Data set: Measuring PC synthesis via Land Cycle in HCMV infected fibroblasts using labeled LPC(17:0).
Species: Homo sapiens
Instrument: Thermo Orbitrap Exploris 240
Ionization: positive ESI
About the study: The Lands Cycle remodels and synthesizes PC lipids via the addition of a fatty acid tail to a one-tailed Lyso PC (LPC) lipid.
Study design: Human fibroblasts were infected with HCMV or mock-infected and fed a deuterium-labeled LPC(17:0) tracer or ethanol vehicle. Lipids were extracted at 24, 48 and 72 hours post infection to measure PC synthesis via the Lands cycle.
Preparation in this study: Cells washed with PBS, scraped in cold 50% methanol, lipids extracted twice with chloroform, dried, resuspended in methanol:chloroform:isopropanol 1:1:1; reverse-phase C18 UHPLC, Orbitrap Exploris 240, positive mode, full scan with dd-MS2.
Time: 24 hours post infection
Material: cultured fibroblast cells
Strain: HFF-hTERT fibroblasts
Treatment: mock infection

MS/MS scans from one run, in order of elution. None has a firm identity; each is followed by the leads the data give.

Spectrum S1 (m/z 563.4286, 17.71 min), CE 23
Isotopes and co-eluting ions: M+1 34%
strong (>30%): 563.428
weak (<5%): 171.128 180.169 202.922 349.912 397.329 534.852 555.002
Best ion formula, uncertain: C32H60NaO6+. A better scan would help confirm this.

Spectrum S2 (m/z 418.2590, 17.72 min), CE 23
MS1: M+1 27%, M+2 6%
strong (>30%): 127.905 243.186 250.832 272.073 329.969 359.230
Best ion formula, uncertain: C24H36NO5+. This ion alone may not settle the call.

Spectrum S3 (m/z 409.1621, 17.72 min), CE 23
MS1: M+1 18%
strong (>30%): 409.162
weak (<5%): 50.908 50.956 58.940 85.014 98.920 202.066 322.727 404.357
Best ion formula, uncertain: C22H26NaO6+. This ion alone may not settle the call.

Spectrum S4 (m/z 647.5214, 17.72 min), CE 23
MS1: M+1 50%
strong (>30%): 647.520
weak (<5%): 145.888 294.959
Composition C38H72NaO6+; not identified further. This ion alone may not settle the call.

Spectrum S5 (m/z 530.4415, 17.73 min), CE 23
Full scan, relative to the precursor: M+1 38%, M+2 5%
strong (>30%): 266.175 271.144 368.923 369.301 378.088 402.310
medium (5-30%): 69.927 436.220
Best ion formula, uncertain: C30H60NO6+. A better scan would help confirm this.

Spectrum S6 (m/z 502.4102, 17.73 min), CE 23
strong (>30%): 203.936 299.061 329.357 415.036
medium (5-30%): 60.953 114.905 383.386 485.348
Reads as siloxane background ion. A better scan would help confirm this. The spectrum may be mixed.

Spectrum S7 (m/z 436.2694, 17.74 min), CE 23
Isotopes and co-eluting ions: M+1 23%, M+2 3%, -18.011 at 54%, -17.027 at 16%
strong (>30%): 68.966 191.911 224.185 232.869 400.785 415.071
Best ion formula, uncertain: C24H38NO6+. A better scan would help confirm this. Much of the strong signal is not assigned to this ion.

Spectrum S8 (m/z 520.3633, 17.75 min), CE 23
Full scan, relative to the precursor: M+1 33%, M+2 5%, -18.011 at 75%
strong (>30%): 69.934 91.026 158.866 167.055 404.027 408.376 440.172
Best ion formula, uncertain: C30H50NO6+. A better scan would help confirm this. Much of the strong signal is not assigned to this ion.

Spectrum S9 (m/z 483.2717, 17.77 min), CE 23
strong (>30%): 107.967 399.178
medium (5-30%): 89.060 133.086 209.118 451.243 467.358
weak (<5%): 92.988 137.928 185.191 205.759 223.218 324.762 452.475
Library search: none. No confident formula.

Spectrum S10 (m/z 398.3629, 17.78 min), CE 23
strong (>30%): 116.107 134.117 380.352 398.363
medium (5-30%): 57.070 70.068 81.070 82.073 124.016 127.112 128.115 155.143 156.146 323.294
A weak lead: FA 18:1 amide of diisopropanolamine, C24H47NO3, [M+H]+. The spectrum may be mixed.
Fragment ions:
  398.363 precursor
  380.352 C24H46NO2+ (loss of H2O)
  323.294 C21H39O2+ (loss of C3H9NO)
  155.143 C10H19O+
  134.117 C6H16NO2+
  127.112 C8H15O+
  116.107 C6H14NO+
  81.070 C6H9+
  57.070 C4H9+

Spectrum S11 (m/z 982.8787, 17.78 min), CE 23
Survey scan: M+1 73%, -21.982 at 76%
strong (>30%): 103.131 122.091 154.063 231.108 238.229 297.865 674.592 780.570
Best ion formula, uncertain: C63H116NO6+. A better scan would help confirm this. Much of the strong signal is not assigned to this ion.

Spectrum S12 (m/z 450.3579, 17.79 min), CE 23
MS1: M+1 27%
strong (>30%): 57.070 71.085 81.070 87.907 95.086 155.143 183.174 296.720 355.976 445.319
Best ion formula, uncertain: C27H48NO4+.
Fragment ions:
  183.174 C12H23O+
  155.143 C10H19O+
  95.086 C7H11+
  81.070 C6H9+
  71.085 C5H11+
  57.070 C4H9+
Candidates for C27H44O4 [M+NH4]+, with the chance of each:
  (2-decanoyloxyphenyl) undecanoate, CCCCCCCCCCC(=O)Oc1ccccc1OC(=O)CCCCCCCCC 11%
  none of these 89%

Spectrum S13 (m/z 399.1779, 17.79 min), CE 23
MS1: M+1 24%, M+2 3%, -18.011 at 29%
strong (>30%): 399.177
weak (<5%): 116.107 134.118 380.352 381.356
Best ion formula, uncertain: C21H28NaO6+. This ion alone may not settle the call.

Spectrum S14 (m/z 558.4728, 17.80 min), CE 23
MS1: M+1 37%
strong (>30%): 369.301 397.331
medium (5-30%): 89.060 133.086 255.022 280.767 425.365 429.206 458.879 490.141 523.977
Best ion formula, uncertain: C32H64NO6+.
Fragment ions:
  425.365 C29H47NO+•
  397.331 C24H45O4+ (loss of C8H19NO2)
  369.301 C22H41O4+ (loss of C10H23NO2)

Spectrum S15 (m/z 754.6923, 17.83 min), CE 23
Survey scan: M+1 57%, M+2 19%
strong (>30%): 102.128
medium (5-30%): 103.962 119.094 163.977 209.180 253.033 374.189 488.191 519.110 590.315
Best ion formula, uncertain: C46H92NO6+.

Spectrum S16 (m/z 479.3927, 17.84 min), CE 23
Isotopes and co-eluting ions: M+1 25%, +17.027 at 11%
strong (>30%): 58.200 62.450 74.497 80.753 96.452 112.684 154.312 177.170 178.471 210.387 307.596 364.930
Best ion formula, uncertain: C29H52NO4+. What was isolated is the M+1 isotope of that ion.

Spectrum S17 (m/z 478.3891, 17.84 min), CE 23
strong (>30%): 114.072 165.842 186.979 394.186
Best ion formula, uncertain: C29H52NO4+. A better scan would help confirm this. Much of the strong signal is not assigned to this ion. The spectrum may be mixed.

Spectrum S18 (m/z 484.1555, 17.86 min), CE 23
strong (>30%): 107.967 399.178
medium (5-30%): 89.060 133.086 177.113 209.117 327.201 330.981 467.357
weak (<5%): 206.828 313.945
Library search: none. No confident formula. The spectrum may be mixed.

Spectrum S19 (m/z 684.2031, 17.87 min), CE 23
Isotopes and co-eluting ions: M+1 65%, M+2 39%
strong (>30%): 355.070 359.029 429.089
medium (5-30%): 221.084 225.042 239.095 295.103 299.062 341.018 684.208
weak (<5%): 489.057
Reads as siloxane background ion.

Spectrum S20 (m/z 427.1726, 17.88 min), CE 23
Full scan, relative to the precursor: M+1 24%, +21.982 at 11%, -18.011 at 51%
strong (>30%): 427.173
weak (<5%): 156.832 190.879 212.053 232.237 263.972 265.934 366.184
Best ion formula, uncertain: C22H28NaO7+. This ion alone may not settle the call.

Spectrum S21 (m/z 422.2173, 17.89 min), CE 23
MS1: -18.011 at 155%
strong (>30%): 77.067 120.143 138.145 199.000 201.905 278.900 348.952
Best ion formula, uncertain: C22H32NO7+. A better scan would help confirm this. Much of the strong signal is not assigned to this ion.

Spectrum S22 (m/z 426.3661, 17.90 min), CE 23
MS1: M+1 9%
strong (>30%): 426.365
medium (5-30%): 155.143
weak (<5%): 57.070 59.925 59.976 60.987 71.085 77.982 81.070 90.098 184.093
Composition C26H49O4+; not identified further. What was isolated is the M+1 isotope of that ion.

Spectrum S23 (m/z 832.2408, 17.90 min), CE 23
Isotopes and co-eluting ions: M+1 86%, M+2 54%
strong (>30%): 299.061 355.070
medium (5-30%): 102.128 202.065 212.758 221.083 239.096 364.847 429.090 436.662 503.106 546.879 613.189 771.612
Reads as siloxane background ion.

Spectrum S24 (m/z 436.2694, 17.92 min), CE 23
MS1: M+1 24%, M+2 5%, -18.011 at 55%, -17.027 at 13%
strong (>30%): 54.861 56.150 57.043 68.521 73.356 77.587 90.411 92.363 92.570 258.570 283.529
Best ion formula, uncertain: C24H38NO6+. A better scan would help confirm this. Much of the strong signal is not assigned to this ion.

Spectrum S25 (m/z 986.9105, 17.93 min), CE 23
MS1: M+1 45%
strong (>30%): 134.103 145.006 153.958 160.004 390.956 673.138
Best ion formula, uncertain: C63H120NO6+. Much of the strong signal is not assigned to this ion.

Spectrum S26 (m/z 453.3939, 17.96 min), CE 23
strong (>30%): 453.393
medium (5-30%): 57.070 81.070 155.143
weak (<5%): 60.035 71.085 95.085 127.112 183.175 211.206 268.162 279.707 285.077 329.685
Best ion formula, uncertain: C28H53O4+. The spectrum may be mixed.
Fragment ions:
  453.393 precursor
  211.206 C14H27O+
  183.175 C12H23O+
  155.143 C10H19O+
  127.112 C8H15O+
  95.085 C7H11+
  81.070 C6H9+
  71.085 C5H11+
  57.070 C4H9+

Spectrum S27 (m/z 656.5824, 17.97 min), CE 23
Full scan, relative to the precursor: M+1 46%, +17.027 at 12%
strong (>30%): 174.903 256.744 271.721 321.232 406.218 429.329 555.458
Best ion formula, uncertain: C39H78NO6+. A better scan would help confirm this. Much of the strong signal is not assigned to this ion.

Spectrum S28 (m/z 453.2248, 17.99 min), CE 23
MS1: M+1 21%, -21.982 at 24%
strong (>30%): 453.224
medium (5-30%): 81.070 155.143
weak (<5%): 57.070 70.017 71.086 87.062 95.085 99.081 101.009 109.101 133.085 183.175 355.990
Best ion formula, uncertain: C25H34NaO6+. A better scan would help confirm this.
Fragment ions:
  453.224 precursor
  183.175 C12H23O+
  155.143 C10H19O+
  109.101 C8H13+
  99.081 C6H11O+
  95.085 C7H11+
  81.070 C6H9+
  71.086 C5H11+
  57.070 C4H9+

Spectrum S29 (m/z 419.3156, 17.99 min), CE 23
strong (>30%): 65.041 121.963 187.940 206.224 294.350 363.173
Best ion formula, uncertain: C26H43O4+. A better scan would help confirm this. Much of the strong signal is not assigned to this ion. The spectrum may be mixed.
